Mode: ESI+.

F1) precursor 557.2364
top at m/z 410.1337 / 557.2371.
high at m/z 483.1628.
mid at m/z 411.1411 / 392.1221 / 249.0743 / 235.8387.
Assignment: Ranked ion formulas (unconfirmed): C28H38NaO10+, score 0.14. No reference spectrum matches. Elutes at 6.4 min.

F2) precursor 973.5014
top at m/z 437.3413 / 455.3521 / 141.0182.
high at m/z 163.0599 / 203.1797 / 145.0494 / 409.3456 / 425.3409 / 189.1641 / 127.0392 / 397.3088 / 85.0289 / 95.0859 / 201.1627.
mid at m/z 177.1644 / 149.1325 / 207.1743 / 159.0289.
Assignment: Tentatively CC1(C)CCC2(C(=O)OC3OC(CO)C(O)C(O)C3O)CCC3(C)C(=CCC4C5(C)CCC(OC6OC(CO)C(O)C(OC7OC(C(=O)O)C(O)C(O)C7O)C6O)C(C)(CO)C5CCC43C)C2C1 or a related isomer (C48H76O20, [M+H]+). Class: Prenol lipids. Elutes at 6.2 min.
Fragment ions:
- 455.3521 C30H47O3+
- 437.3413 C30H45O2+
- 425.3409 C29H45O2+
- 409.3456 C29H45O+
- 207.1743 C14H23O+
- 203.1797 C15H23+
- 189.1641 C14H21+
- 177.1644 C13H21+
- 163.0599 C6H11O5+
- 159.0289 C6H7O5+
- 149.1325 C11H17+
- 145.0494 C6H9O4+
- 141.0182 C6H5O4+
- 127.0392 C6H7O3+
- 95.0859 C7H11+
- 85.0289 C4H5O2+

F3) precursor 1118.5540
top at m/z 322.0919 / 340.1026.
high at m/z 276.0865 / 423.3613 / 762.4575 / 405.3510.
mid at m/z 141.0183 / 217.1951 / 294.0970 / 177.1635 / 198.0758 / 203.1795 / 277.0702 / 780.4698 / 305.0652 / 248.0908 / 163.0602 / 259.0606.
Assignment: Tentative composition C52H89KNO22+. This ion alone may not settle the call. Elutes at 5.8 min.
Fragment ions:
- 762.4575 C40H69KNO10+
- 405.3510 C30H45+
- 340.1026 C15H18NO8+
- 322.0919 C15H16NO7+
- 305.0652 C15H13O7+
- 294.0970 C14H16NO6+
- 277.0702 C14H13O6+
- 276.0865 C14H14NO5+
- 259.0606 C14H11O5+
- 217.1951 C16H25+
- 203.1795 C15H23+
- 198.0758 C9H12NO4+
- 177.1635 C13H21+
- 163.0602 C6H11O5+
- 141.0183 C6H5O4+

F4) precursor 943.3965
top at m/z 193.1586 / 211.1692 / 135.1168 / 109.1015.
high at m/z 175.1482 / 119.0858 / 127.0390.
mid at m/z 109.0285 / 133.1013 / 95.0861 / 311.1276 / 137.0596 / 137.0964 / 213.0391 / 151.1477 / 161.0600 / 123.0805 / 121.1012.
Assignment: Fragments with one fitting formula: 151.1477 C11H19+, 137.0964 C9H13O+, 135.1168 C10H15+, 133.1013 C10H13+, 127.0390 C6H7O3+, 123.0805 C8H11O+, 121.1012 C9H13+, 119.0858 C9H11+, 109.1015 C8H13+, 109.0285 C6H5O2+, 95.0861 C7H11+. No formula scored well. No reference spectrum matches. Elutes at 5.5 min.

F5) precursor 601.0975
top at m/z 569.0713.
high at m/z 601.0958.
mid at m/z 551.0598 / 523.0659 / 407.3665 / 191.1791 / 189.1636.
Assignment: Tentative composition C31H21O13+. Elutes at 6.7 min.
Fragment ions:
- 601.0958 C31H21O13+ (precursor)
- 569.0713 C30H17O12+ loss of CH4O
- 523.0659 C29H15O10+ loss of C2H6O3

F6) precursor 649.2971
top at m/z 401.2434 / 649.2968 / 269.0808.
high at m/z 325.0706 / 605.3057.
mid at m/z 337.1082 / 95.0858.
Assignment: Ranked ion formulas (unconfirmed): C32H45N2O12+, score 0.31. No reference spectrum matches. Elutes at 5.3 min.

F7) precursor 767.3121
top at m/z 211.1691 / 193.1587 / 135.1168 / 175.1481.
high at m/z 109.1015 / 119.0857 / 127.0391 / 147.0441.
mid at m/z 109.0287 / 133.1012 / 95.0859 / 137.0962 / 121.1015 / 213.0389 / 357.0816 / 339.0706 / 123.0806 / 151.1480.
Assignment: Fragments with one fitting formula: 137.0962 C9H13O+, 135.1168 C10H15+, 133.1012 C10H13+, 127.0391 C6H7O3+, 121.1015 C9H13+, 119.0857 C9H11+, 109.1015 C8H13+, 109.0287 C6H5O2+, 95.0859 C7H11+. No formula scored well. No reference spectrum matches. Elutes at 5.4 min.

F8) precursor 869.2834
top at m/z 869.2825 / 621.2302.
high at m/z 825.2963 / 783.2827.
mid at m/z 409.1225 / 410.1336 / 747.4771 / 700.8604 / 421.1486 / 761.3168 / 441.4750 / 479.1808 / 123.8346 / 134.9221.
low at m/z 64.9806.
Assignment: C41H50NaO19+; most likely C41H50O19 as [M+Na]+. No structure assigned. Class: Lignan glycosides. This ion alone may not settle the call. Elutes at 5.6 min.
Fragment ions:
- 869.2825 C41H50NaO19+ (precursor)
- 825.2963 C40H50NaO17+ loss of CO2
- 783.2827 C38H48NaO16+ loss of C3H2O3
- 621.2302 C32H38NaO11+
- 410.1336 C21H23NaO7+•
- 409.1225 C30H17O2+

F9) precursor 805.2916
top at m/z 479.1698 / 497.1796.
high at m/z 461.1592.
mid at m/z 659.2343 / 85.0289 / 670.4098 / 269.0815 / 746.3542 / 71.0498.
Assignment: Neutral losses: C6H10O4 to 659.2343. Fragments with one fitting formula: 85.0289 C4H5O2+. No formula scored well. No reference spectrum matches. Elutes at 5.5 min.

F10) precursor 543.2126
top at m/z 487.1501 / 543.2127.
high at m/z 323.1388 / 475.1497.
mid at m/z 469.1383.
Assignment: Neutral losses: C4H8 to 487.1501, C5H8 to 475.1497. Ranked ion formulas (unconfirmed): C31H31N2O7+, score 0.52. The first would be C31H30N2O7 as [M+H]+. If C31H31N2O7+: assigned ions: 487.1501 C27H23N2O7+, 475.1497 C26H23N2O7+, 469.1383 C27H21N2O6+, 323.1388 C19H19N2O3+. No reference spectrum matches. Elutes at 7.0 min.

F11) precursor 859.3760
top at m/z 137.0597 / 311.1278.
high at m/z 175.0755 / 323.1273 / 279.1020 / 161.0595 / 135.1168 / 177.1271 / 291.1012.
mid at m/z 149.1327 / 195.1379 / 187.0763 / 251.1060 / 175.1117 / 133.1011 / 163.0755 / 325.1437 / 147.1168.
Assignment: Fragments with one fitting formula: 149.1327 C11H17+, 147.1168 C11H15+, 135.1168 C10H15+, 133.1011 C10H13+. No formula scored well. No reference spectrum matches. Elutes at 5.3 min.

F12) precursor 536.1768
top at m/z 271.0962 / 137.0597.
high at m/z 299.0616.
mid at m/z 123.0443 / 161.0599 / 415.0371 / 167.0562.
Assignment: Likely 6'-Malonyl-3-Glu Medicarpin (NMR), COc1ccc2c(c1)OC1c3ccc(OC4OC(COC(=O)CC(=O)O)C(O)C(O)C4O)cc3OCC21 or a close isomer (C25H26O12, [M+NH4]+). Class: Isoflavonoids. Elutes at 6.0 min.
Chance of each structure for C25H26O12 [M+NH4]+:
- 6'-Malonyl-3-Glu Medicarpin (NMR), COc1ccc2c(c1)OC1c3ccc(OC4OC(COC(=O)CC(=O)O)C(O)C(O)C4O)cc3OCC21: 0.77
- COc1ccc2c(c1)OCC1c3ccc(OC4OC(COC(=O)CC(=O)O)C(O)C(O)C4O)cc3OC21 (in silico): 0.03
- other: 0.20
Fragment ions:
- 299.0616 C9H15O11+
- 271.0962 C16H15O4+
- 161.0599 C10H9O2+
- 137.0597 C8H9O2+
- 123.0443 C7H7O2+

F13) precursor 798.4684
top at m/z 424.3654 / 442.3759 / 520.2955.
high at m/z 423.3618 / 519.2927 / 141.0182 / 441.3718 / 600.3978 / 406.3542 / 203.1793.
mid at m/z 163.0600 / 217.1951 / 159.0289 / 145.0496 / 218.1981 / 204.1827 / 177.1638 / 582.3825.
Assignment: Tentative composition C42H69O14+. What was isolated is the M+1 isotope of that ion. Elutes at 6.9 min.

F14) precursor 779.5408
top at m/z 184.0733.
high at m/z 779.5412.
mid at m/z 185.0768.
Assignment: Probably PC 36:6, C44H76NO8P, as [M+H]+. What was isolated is the M+1 isotope of that ion. Elutes at 8.4 min.

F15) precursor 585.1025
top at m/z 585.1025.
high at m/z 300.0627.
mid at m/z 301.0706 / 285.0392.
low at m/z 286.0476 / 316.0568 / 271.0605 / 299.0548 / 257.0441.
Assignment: Tentative composition C31H21O12+. Elutes at 7.2 min.
Fragment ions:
- 585.1025 C31H21O12+ (precursor)
- 316.0568 C16H12O7+•
- 301.0706 C16H13O6+
- 300.0627 C16H12O6+•
- 299.0548 C16H11O6+
- 286.0476 C15H10O6+•
- 285.0392 C15H9O6+
- 271.0605 C15H11O5+
- 257.0441 C14H9O5+

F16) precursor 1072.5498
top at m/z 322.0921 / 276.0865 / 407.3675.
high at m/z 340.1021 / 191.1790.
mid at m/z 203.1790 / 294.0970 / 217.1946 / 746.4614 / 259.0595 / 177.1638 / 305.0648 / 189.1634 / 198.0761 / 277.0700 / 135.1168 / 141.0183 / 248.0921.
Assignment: Fragments with one fitting formula: 141.0183 C6H5O4+, 135.1168 C10H15+. No formula scored well. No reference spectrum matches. Elutes at 6.0 min.

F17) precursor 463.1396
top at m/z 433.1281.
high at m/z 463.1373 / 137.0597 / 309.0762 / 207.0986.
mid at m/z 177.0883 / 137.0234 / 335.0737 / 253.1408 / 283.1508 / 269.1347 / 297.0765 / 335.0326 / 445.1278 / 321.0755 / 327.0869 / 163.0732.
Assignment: No formula scored well. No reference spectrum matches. Elutes at 6.2 min.

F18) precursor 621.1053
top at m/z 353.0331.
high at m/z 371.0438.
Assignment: Tentative composition C25H26NaO17+. Elutes at 6.9 min.
Fragment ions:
- 371.0438 C9H16NaO14+
- 353.0331 C9H14NaO13+

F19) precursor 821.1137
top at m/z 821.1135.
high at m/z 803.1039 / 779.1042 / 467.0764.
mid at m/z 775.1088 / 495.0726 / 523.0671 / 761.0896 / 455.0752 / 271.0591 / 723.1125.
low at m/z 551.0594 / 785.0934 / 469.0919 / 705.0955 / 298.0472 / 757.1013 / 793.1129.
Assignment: Neutral losses: H2O to 803.1039, C2H2O to 779.1042, CH2O2 to 775.1088. No formula scored well. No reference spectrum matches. Elutes at 6.7 min.

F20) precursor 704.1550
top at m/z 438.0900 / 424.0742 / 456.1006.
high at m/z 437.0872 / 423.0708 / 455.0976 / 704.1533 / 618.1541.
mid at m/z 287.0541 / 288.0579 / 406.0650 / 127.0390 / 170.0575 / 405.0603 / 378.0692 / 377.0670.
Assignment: Neutral losses: C3H2O3 to 618.1541. Fragments with one fitting formula: 127.0390 C6H7O3+. No formula scored well. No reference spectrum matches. Elutes at 5.7 min.

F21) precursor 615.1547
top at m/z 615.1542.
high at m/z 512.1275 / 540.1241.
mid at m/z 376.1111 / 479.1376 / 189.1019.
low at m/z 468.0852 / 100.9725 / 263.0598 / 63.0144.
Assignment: Neutral losses: C2H5NO2 to 540.1241. Ranked ion formulas (unconfirmed): C20H32N4O16P+, score 0.29; C31H27N4O8S+, score 0.08. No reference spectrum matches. Elutes at 5.4 min.

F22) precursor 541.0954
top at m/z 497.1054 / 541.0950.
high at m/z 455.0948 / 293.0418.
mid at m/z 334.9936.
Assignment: Likely Malonylgenistin, O=C(O)CC(=O)OCC1OC(Oc2cc(O)c3c(=O)c(-c4ccc(O)cc4)coc3c2)C(O)C(O)C1O or a close isomer (C24H22O13, [M+Na]+). Elutes at 5.3 min.
Chance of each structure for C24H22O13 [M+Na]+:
- O=C(O)CC(=O)OCC1OC(Oc2cc(O)c3c(=O)cc(-c4ccc(O)cc4)oc3c2)C(O)C(O)C1O: 0.13
- Malonylgenistin, O=C(O)CC(=O)OCC1OC(Oc2cc(O)c3c(=O)c(-c4ccc(O)cc4)coc3c2)C(O)C(O)C1O: 0.12
- other: 0.75
Fragment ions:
- 541.0950 C24H22NaO13+ (precursor)
- 497.1054 C23H22NaO11+ loss of CO2
- 455.0948 C21H20NaO10+ loss of C3H2O3
- 293.0418 C15H10NaO5+

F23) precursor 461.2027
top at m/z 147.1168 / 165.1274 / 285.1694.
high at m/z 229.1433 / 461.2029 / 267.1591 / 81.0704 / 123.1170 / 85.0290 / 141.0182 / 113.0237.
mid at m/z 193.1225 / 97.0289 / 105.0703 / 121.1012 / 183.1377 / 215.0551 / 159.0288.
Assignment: Tentative composition C21H33O11+. Elutes at 5.4 min.
Fragment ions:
- 461.2029 C21H33O11+ (precursor)
- 285.1694 C15H25O5+
- 267.1591 C15H23O4+
- 229.1433 C12H21O4+
- 215.0551 C9H11O6+
- 193.1225 C12H17O2+
- 183.1377 C11H19O2+
- 165.1274 C11H17O+
- 159.0288 C6H7O5+
- 147.1168 C11H15+
- 141.0182 C6H5O4+
- 123.1170 C9H15+
- 121.1012 C9H13+
- 113.0237 C5H5O3+
- 105.0703 C8H9+
- 97.0289 C5H5O2+
- 85.0290 C4H5O2+
- 81.0704 C6H9+

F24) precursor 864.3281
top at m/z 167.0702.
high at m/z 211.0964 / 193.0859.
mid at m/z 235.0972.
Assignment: C41H54NO19+; most likely C41H50O19 as [M+NH4]+. No structure assigned. Class: Lignan glycosides. Elutes at 5.6 min.
Fragment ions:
- 235.0972 C13H15O4+
- 211.0964 C11H15O4+
- 193.0859 C11H13O3+
- 167.0702 C9H11O3+

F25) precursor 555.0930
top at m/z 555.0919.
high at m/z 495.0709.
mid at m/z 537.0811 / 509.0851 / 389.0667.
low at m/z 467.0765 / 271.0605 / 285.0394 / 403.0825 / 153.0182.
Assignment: Neutral losses: C2H4O2 to 495.0709. Ranked ion formulas (unconfirmed): C30H19O11+, score 0.86. If C30H19O11+: assigned ions: 537.0811 C30H17O10+, 509.0851 C29H17O9+, 495.0709 C28H15O9+, 467.0765 C27H15O8+, 403.0825 C23H15O7+, 389.0667 C22H13O7+, 285.0394 C15H9O6+, 271.0605 C15H11O5+, 153.0182 C7H5O4+. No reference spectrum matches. Elutes at 6.1 min.

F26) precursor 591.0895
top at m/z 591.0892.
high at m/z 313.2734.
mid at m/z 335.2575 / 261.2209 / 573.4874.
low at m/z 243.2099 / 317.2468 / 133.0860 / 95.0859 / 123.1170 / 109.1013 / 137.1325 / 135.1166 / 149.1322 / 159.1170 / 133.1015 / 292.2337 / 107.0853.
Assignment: The ion is C31H20NaO11+. This ion alone may not settle the call. Elutes at 7.1 min.

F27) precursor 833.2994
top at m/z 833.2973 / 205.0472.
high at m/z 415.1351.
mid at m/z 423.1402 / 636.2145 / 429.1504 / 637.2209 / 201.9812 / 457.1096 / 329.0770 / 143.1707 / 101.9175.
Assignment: C42H50NaO16+; most likely C42H50O16 as [M+Na]+. No structure assigned. Elutes at 5.6 min.
Chance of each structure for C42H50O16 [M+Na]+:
- COc1cc(C(O)C(CO)Oc2c(OC)cc(C(O)C(CO)Oc3c(OC)cc(C4Oc5c(OC)cc(C=CCO)cc5C4CO)cc3OC)cc2OC)ccc1O: 0.50
- COc1cc(C(O)C(CO)Oc2c(OC)cc(C3OCC4C(c5cc(OC)c(OC(CO)C(O)c6ccc(O)c(OC)c6)c(OC)c5)OCC34)cc2OC)ccc1O: 0.05
- Phyllostadimer A, COc1cc(C(O)C2COC(c3cc(OC)c(O)c(OC)c3)C(C3COC(C(O)c4ccc(O)c(OC)c4)COC3c3cc(OC)c(O)c(OC)c3)CO2)ccc1O: 0.04
- COc1cc(C(O)C(CO)Oc2c(OC)cc(C3OCC4C(c5cc(OC)c(OC(CO)C(O)c6cccc(O)c6OC)c(OC)c5)OCC34)cc2OC)ccc1O: 0.04
- other: 0.37
Fragment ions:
- 833.2973 C42H50NaO16+ (precursor)
- 457.1096 C21H22NaO10+
- 423.1402 C22H24NaO7+
- 415.1351 C20H24NaO8+
- 205.0472 C9H10NaO4+

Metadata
Sample origin: Baptisia tinctoria
Mass spectrometer: Orbitrap Fusion
Material: stem
Setting: botanical garden, adult live plants
Data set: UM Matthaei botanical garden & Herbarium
